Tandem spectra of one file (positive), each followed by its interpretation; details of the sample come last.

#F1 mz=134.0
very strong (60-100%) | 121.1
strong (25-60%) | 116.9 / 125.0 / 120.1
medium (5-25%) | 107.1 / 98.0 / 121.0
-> Likely inorganic or metal-containing ion. Estimated probability 0.80. tR 394 s.

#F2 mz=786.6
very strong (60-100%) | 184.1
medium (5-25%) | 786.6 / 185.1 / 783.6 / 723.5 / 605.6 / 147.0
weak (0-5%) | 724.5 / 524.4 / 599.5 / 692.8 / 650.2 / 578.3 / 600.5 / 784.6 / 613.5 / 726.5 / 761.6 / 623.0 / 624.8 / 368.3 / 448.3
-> Best ion formula, uncertain: C44H85NO8P+. A better scan would help confirm this. Estimated probability 0.85. tR 436 s.

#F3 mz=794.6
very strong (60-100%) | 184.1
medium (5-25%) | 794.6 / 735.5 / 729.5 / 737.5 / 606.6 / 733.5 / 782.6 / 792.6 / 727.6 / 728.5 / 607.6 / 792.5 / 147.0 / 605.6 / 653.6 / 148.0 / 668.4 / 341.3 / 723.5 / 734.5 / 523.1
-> Probably PC O-38:5, C46H84NO7P, as [M+H]+. Estimated probability 0.75. tR 488 s.

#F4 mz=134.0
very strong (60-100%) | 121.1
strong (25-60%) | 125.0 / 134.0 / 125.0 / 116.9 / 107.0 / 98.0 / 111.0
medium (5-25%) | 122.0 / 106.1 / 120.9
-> Likely inorganic or metal-containing ion. Estimated probability 0.80. tR 392 s.

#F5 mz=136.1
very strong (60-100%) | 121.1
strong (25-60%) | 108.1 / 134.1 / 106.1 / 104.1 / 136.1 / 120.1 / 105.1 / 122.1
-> Ion formula C9H14N+; adduct and structure open. A better scan would help confirm this. tR 412 s.

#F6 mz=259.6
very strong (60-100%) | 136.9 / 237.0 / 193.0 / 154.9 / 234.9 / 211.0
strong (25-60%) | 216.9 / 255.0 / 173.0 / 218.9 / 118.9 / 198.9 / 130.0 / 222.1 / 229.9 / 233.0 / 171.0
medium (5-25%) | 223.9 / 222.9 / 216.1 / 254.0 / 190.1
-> Likely inorganic or metal-containing ion. Estimated probability 0.65. tR 381 s.

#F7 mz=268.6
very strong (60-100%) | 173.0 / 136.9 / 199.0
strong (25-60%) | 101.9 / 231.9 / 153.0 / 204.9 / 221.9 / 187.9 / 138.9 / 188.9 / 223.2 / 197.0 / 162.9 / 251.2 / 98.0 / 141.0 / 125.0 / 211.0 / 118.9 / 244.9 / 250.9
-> Likely inorganic or metal-containing ion. Estimated probability 0.65. tR 381 s.

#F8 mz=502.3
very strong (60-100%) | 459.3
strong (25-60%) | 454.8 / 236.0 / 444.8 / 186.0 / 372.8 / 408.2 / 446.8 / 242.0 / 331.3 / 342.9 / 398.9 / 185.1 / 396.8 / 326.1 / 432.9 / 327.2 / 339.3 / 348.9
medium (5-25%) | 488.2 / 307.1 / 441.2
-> Ion formula C23H46NNaO7P+; adduct and structure open. A better scan would help confirm this. tR 383 s.

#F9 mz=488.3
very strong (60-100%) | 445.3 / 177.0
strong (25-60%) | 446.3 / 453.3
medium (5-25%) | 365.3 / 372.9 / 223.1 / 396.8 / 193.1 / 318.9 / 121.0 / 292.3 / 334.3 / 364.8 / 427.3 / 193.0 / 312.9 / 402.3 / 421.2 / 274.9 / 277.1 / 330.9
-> Best ion formula, uncertain: C23H48NNaO6P+. A better scan would help confirm this. tR 417 s.

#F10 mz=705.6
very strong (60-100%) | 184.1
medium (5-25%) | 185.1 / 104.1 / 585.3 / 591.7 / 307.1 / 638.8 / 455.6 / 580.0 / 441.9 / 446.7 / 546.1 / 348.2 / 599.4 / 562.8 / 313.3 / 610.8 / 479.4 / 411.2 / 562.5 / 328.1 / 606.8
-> C39H82N2O6P+; most likely C39H81N2O6P as [M+H]+. No structure assigned. Estimated probability 0.75. tR 420 s.

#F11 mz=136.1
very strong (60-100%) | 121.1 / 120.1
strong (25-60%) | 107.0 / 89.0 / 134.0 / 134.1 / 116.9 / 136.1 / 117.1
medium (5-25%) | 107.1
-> Best ion formula, uncertain: C9H14N+. A better scan would help confirm this. tR 383 s.

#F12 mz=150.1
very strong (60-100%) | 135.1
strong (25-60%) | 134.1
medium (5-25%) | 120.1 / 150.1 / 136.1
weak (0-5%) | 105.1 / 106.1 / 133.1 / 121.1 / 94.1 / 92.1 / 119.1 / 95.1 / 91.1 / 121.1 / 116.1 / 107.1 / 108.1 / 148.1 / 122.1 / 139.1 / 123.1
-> Ion formula C10H16N+; adduct and structure open. Class: Pyridines and derivatives. A better scan would help confirm this. Estimated probability 0.98. tR 403 s.

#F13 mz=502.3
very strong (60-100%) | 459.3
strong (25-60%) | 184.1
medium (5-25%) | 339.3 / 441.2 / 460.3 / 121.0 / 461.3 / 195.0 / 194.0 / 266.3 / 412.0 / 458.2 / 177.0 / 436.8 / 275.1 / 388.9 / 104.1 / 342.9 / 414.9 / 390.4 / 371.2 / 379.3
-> Best ion formula, uncertain: C23H46NNaO7P+. A better scan would help confirm this. Estimated probability 0.64. tR 381 s.

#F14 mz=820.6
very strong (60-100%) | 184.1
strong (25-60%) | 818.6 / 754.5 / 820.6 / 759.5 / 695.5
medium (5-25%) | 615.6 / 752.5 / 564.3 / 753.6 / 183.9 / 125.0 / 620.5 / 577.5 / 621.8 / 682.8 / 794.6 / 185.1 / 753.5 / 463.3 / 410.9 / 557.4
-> Best ion formula, uncertain: C46H88NNaO7P+. Another ion of the same compound would help confirm this. tR 526 s.

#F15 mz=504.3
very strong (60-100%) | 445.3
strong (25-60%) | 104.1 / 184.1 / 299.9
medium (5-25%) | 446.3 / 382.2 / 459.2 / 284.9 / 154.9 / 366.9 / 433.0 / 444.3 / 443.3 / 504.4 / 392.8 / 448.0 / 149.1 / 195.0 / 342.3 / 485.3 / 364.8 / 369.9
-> Best ion formula, uncertain: C26H51NO6P+. Another ion of the same compound would help confirm this. tR 387 s.

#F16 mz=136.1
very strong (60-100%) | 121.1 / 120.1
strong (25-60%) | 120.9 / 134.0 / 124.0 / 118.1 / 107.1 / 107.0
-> Best ion formula, uncertain: C9H14N+. A better scan would help confirm this. tR 391 s.

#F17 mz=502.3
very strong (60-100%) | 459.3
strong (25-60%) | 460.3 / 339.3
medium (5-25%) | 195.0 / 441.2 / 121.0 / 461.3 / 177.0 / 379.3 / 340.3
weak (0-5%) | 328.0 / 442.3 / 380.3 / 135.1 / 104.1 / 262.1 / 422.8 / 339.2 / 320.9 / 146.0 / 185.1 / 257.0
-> C23H46NNaO7P+; most likely C23H46NO7P as [M+Na]+. No structure assigned. tR 380 s.

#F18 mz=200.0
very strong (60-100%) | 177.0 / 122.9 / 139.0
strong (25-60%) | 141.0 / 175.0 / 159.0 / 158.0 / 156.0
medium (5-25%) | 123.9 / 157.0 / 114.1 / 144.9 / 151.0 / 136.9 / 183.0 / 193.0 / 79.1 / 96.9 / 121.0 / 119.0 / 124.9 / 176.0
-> Likely inorganic or metal-containing ion. Estimated probability 0.65. tR 427 s.

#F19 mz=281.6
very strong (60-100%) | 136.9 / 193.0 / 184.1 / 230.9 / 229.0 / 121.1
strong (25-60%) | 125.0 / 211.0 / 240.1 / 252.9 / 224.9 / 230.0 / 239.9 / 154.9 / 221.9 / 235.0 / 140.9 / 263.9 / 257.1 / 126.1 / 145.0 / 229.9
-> Likely inorganic or metal-containing ion. Estimated probability 0.65. tR 378 s.

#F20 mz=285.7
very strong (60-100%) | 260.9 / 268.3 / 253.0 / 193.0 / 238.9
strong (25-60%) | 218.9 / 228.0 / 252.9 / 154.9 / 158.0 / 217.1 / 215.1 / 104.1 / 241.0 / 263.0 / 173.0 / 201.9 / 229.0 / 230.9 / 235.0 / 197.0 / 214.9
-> Likely inorganic or metal-containing ion. Estimated probability 0.65. tR 379 s.

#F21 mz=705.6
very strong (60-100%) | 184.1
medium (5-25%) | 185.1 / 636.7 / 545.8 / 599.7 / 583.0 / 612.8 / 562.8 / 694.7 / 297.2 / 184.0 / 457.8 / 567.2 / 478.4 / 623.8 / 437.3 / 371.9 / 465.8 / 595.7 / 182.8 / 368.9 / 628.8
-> C39H82N2O6P+; most likely C39H81N2O6P as [M+H]+. No structure assigned. tR 438 s.

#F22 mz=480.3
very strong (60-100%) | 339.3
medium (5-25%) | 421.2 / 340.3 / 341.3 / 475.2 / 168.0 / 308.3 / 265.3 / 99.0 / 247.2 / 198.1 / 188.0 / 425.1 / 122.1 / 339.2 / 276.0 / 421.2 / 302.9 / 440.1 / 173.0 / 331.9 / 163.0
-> A weak lead: LPE 18:1, C23H46NO7P, [M+H]+. A better scan would help confirm this. Estimated probability 0.57. tR 381 s.

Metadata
Organism: Homo sapiens
Acquired on: maXis
Study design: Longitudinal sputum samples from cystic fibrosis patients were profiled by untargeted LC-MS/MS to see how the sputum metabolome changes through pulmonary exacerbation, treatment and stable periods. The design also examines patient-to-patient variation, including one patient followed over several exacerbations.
Clinical group: cystic fibrosis
Method: Bruker maXis qTOF, positive mode, LC-MS/MS
Extract: ethyl acetate then methanol
Material: sputum
Data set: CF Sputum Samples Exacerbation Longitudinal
Tags: cystic fibrosis, sputum
